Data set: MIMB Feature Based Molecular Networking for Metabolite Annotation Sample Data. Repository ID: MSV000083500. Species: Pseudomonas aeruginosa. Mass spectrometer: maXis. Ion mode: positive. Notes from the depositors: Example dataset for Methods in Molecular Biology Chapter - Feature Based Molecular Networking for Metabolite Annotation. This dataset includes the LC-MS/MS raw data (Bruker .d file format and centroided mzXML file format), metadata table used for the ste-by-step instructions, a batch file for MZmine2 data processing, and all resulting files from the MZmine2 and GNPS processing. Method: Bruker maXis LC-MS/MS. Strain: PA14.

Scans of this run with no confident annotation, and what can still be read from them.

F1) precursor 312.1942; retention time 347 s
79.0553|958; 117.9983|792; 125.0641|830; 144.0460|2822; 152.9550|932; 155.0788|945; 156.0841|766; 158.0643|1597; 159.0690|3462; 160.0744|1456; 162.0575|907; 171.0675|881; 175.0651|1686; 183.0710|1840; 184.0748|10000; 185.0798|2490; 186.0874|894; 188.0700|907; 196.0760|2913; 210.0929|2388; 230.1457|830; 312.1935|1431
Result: Tentative formulas, best first: C20H26NO2+ (43% of fragment height). Top candidate: [M+H]+ of C20H25NO2. Assuming C20H26NO2+: peaks explained: 210.0929 C14H12NO+, 196.0760 C13H10NO+, 188.0700 C11H10NO2+, 184.0748 C12H10NO+, 79.0553 C6H7+. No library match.

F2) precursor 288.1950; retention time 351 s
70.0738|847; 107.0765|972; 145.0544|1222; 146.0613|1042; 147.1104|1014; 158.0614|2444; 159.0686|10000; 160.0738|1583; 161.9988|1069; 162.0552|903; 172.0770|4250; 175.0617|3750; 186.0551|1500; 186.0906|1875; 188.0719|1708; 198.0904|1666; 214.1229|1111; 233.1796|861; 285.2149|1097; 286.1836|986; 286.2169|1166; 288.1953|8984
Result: Ion formula C18H26NO2+; adduct and structure open. This scan alone may not settle the call.

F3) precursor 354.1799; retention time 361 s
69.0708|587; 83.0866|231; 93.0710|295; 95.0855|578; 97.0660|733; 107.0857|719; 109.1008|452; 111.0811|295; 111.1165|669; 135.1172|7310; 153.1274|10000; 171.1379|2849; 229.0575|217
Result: Fragments with one fitting formula: 135.1172 C10H15+, 111.1165 C8H15+, 107.0857 C8H11+, 95.0855 C7H11+, 69.0708 C5H9+. Tentative formulas, best first: C20H24N3O3+ (83% of fragment height). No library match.

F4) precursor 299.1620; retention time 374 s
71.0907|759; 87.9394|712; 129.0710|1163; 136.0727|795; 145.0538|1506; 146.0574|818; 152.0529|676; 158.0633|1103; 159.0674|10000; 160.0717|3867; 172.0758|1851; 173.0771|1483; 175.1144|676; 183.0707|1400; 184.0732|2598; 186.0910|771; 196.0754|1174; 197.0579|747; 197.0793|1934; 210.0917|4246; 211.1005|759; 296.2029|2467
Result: Fragments with one fitting formula: 129.0710 C10H9+. No formula scored well. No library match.

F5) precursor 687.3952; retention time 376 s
116.0714|500; 136.0748|422; 185.0153|695; 315.1071|4141; 316.1083|1149; 323.1363|445; 346.1356|445; 353.2270|711 C27H29+; 358.1746|492; 365.1311|531; 385.1928|594; 395.2773|3633; 396.2876|1188; 397.2809|453; 480.6907|531; 503.2506|1094 C24H39O11+; 517.2574|578; 541.3360|1680 C27H50NaO9+; 542.3364|625; 558.4776|438; 622.0402|555; 687.3892|10000 C33H60NaO13+ precursor
Result: Ion formula probably C33H60NaO13+. This scan alone may not settle the call. Estimated probability 0.75.

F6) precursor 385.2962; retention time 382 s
95.0876|1239; 97.0649|653 C6H9O+; 105.0695|739 C8H9+; 109.0655|591 C7H9O+; 111.1168|567 C8H15+; 123.0795|534 C8H11O+; 129.0553|772 C6H9O3+; 135.1173|3979 C10H15+; 136.1195|772; 137.1326|9155 C10H17+; 138.1372|2002; 151.1471|1263; 153.1279|10000 C10H17O+; 154.1306|1964; 155.1432|1101 C10H19O+; 161.1324|5605 C12H17+; 171.1378|9155 C10H19O2+; 172.1406|567; 179.1429|3127 C12H19O+; 180.1466|915; 197.1528|581 C12H21O2+; 324.3268|2202
Result: Ion formula probably C22H41O5+. Estimated probability 0.72.

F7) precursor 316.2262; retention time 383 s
81.0723|606; 91.0554|1687 C7H7+; 106.0395|576; 121.0261|697; 146.0608|748 C9H8NO+; 149.0240|2212; 157.0670|586; 158.0610|1475 C10H8NO+; 159.0689|6382 C10H9NO+•; 162.0535|2344; 172.0749|1555 C11H10NO+; 173.0791|1020; 174.0532|798; 175.0630|2303 C10H9NO2+•; 186.0573|737; 186.0917|2000 C12H12NO+; 187.0930|1344; 197.0485|1041; 266.0904|566; 298.2173|1101 C20H28NO+; 314.2081|930; 316.2264|10000 C20H30NO2+ precursor
Result: Likely formula C20H29NO2 ([M+H]+, ion C20H30NO2+). Estimated probability 0.79.

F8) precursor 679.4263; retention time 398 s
85.0289|2942 C4H5O2+; 111.0440|2751 C6H7O2+; 129.0551|4998 C6H9O3+; 135.1167|3088 C10H15+; 147.0649|6348 C6H11O4+; 153.0547|2988 C8H9O3+; 153.1273|9805 C10H17O+; 154.1306|1292; 163.1490|4841 C12H19+; 171.0659|2693 C8H11O4+; 171.1375|8438 C10H19O2+; 181.1585|8276 C12H21O+; 183.0645|1316 C9H11O4+; 189.1486|1400 C10H21O3+; 199.1683|10000 C12H23O2+; 201.0765|1805 C9H13O5+; 213.0757|1344 C10H13O5+; 239.0910|7871 C12H15O5+; 240.0958|1334; 257.1019|4268 C12H17O6+; 275.1117|4375 C12H19O7+; 293.1235|9756 C12H21O8+
Result: Tentatively CCCCCCCCCC(CC(=O)OC(CCCCCCC)CC(=O)O)OC1OC(C)C(O)C(O)C1OC1OC(C)C(O)C(O)C1O or a related isomer (C34H62O13, [M+H]+). Likely class: Fatty Acyls. Estimated probability 0.52.
Structure candidates for C34H62O13 [M+H]+, most likely first: 18% CCCCCCCCCC(CC(=O)OC(CCCCCCC)CC(=O)O)OC1OC(C)C(O)C(O)C1OC1OC(C)C(O)C(O)C1O; 14% CCCCCCCCCC(CC(=O)O)OC(=O)CC(CCCCCCC)OC1OC(C)C(O)C(O)C1OC1OC(C)C(O)C(O)C1O; 68% none of these

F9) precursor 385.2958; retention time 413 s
69.0725|1122; 81.0707|2749 C6H9+; 91.0553|1638 C7H7+; 95.0865|5396 C7H11+; 97.0652|1329 C6H9O+; 98.9744|1832; 107.0857|3174 C8H11+; 108.0913|1213; 111.1181|916; 119.0862|2581 C9H11+; 133.1027|1897; 135.1181|10000; 136.1209|1807; 137.1321|7432 C10H17+; 138.1354|2064; 153.1269|8335 C10H17O+; 154.1315|1045; 161.1320|4812 C12H17+; 162.1360|1084; 171.1374|2490 C10H19O2+; 179.1421|4309 C12H19O+; 188.9764|994
Result: Ion formula probably C22H41O5+. Estimated probability 0.72.

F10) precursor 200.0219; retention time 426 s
82.0135|518; 84.9602|1316; 93.0732|550; 96.0900|518; 97.9923|960; 98.9754|10000 H3O4S+; 100.1121|637; 102.0382|831; 114.9477|1284; 116.9980|572; 122.0734|539; 123.9486|723; 127.9789|496; 128.0094|464; 130.0412|895; 132.9594|626 C3HO4S+; 142.9622|712; 144.0068|572; 144.0577|475; 157.1027|583; 169.0795|766; 184.9937|507
Result: Ion formula probably C4H10NO6S+. Estimated probability 0.59.

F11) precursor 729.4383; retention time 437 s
96.0554|139; 153.0621|136; 163.1499|204; 181.1566|178 C10H22NaO+; 199.1689|149 C12H23O2+; 239.1601|1091; 251.0596|165; 315.1039|1871; 316.1166|141; 333.1146|484; 365.2167|144 C17H33O8+; 385.2212|170; 437.3222|2279 C24H46NaO5+; 438.3297|1277; 531.2801|811; 532.2894|327; 533.2764|204; 559.3095|217; 583.3842|1060; 584.3824|387; 591.5335|175; 729.4393|10000 C36H66NaO13+ precursor
Result: Likely formula C36H66O13 ([M+Na]+, ion C36H66NaO13+). Estimated probability 0.84.
Structure candidates for C36H66O13 [M+Na]+, most likely first: 48% CCCCCCCCCC(CC(=O)O)OC(=O)CC(CCCCCCCCC)OC1OC(C)C(O)C(O)C1OC1OC(C)C(O)C(O)C1O; 52% none of these

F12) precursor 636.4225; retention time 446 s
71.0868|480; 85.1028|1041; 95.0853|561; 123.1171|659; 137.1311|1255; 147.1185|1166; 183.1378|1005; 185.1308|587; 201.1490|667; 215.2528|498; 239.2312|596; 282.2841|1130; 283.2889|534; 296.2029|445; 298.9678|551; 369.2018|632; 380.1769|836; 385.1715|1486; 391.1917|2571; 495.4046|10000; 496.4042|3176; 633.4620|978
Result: Mass differences fit C2H8NO4P to 495.4046. Fragments with one fitting formula: 123.1171 C9H15+, 95.0853 C7H11+. No formula scored well. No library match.

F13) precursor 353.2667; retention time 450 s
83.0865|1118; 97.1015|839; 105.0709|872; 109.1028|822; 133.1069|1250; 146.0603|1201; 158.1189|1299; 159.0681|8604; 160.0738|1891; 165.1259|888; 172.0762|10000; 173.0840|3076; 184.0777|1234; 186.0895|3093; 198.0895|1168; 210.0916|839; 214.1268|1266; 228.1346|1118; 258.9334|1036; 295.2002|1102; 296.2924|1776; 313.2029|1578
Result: Fragments with one fitting formula: 105.0709 C8H9+, 97.1015 C7H13+, 83.0865 C6H11+. No formula scored well. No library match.

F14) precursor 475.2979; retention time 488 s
175.0185|389; 251.0466|8955 C12H12O4P+; 252.0515|1256; 307.1097|8071 C16H20O4P+; 308.1137|1256; 309.1153|259; 363.1716|10000 C20H28O4P+; 364.1762|2078; 365.1772|516; 419.2354|535 C24H36O4P+; 420.2410|240; 472.3749|231
Result: Likely formula C28H43O4P ([M+H]+, ion C28H44O4P+). Likely class: Organic phosphoric acids and derivatives. Estimated probability 0.89.
Structure candidates for C28H43O4P [M+H]+, most likely first: 30% bis(2,4-ditert-butylphenyl) hydrogen phosphate, CC(C)(C)c1ccc(OP(=O)(O)Oc2ccc(C(C)(C)C)cc2C(C)(C)C)c(C(C)(C)C)c1; 7% bis(2,6-ditert-butylphenyl) hydrogen phosphate, CC(C)(C)c1cccc(C(C)(C)C)c1OP(=O)(O)Oc1c(C(C)(C)C)cccc1C(C)(C)C; 4% CC(C)(C)CC(C)(C)c1ccc(OP(=O)(O)Oc2ccc(C(C)(C)CC(C)(C)C)cc2)cc1; 3% bis(3,5-ditert-butylphenyl) hydrogen phosphate, CC(C)(C)c1cc(OP(=O)(O)Oc2cc(C(C)(C)C)cc(C(C)(C)C)c2)cc(C(C)(C)C)c1; 56% none of these

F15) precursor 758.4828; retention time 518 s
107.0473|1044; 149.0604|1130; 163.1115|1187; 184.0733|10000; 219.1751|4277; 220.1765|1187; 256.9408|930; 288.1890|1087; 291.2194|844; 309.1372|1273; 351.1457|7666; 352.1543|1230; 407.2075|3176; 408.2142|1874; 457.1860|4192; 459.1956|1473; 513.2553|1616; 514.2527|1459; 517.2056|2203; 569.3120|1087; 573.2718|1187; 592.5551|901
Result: No formula scored well. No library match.

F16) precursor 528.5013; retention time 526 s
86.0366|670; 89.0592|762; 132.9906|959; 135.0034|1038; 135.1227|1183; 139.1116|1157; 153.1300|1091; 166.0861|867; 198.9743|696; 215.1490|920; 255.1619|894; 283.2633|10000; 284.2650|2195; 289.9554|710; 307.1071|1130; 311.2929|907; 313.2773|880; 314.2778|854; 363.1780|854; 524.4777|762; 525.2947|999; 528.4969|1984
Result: Fragments with one fitting formula: 89.0592 C4H9O2+. Tentative formulas, best first: C32H66NO4+ (36% of fragment height). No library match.

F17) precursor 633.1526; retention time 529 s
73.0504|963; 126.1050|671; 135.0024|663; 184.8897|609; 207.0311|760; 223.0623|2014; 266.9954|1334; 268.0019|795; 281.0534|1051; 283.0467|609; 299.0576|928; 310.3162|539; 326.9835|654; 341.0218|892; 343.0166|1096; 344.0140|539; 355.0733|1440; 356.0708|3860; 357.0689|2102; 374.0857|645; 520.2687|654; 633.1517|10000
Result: No formula scored well. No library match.

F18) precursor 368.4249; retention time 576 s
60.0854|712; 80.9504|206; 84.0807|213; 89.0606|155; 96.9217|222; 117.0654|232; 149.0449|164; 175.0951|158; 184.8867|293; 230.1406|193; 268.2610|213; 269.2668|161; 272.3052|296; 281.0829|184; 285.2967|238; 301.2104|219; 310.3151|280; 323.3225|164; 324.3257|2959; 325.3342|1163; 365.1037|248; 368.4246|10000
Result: Ion formula probably C25H54N+.

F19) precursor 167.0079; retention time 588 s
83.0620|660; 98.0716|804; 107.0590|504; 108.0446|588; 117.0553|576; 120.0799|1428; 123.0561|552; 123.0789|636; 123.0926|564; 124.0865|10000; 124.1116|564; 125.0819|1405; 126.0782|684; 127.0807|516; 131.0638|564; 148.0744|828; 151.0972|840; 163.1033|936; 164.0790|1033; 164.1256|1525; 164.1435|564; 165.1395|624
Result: No formula scored well. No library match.

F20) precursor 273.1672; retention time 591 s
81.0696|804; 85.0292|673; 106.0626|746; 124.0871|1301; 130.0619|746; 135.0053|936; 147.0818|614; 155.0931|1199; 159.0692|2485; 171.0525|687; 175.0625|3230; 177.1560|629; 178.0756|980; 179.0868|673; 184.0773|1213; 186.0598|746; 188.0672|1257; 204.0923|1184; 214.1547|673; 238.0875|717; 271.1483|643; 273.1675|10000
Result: Fragments with one fitting formula: 81.0696 C6H9+. No formula scored well. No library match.

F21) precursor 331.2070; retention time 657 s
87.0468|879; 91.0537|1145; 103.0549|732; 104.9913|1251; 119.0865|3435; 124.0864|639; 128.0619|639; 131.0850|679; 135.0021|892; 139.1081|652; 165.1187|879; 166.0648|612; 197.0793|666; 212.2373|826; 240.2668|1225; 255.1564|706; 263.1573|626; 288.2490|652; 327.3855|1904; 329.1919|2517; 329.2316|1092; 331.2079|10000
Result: Fragments with one fitting formula: 131.0850 C10H11+, 124.0864 C6H10N3+, 119.0865 C9H11+, 103.0549 C8H7+, 91.0537 C7H7+. Possible markers: 91.0537 (benzyl or tropylium). No formula scored well. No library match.

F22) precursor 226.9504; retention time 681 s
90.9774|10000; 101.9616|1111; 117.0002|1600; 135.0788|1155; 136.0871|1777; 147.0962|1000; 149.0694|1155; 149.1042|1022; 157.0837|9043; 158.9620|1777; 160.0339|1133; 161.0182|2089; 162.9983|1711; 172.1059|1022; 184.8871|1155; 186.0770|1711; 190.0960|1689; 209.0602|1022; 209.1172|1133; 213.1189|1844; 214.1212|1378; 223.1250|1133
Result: No formula scored well. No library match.
